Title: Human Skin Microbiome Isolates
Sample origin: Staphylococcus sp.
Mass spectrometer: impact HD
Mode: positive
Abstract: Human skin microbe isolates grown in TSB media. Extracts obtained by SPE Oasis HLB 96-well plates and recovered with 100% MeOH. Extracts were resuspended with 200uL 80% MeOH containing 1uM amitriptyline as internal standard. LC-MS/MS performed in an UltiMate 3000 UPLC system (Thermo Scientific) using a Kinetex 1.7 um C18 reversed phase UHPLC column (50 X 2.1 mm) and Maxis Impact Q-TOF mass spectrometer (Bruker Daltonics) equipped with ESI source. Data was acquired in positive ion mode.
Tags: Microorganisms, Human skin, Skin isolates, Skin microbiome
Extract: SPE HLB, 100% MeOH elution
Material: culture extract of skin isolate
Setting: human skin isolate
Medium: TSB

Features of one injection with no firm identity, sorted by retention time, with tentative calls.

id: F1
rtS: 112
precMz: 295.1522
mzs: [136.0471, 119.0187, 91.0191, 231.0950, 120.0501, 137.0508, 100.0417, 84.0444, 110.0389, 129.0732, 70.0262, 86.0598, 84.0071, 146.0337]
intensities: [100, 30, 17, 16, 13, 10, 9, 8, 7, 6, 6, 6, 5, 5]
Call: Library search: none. No formula scored well. Small ions: 86.0598 C4H8NO+, 84.0444 C4H6NO+.

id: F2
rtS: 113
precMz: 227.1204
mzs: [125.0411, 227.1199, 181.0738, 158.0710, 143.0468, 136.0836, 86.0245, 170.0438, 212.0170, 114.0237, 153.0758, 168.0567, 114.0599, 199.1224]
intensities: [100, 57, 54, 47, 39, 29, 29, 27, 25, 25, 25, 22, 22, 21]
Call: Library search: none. No formula scored well.

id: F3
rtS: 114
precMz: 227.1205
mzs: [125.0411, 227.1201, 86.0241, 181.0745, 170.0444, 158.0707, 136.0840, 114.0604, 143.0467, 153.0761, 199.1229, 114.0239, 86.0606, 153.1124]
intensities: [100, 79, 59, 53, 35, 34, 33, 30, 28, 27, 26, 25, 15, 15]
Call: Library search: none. No formula scored well.
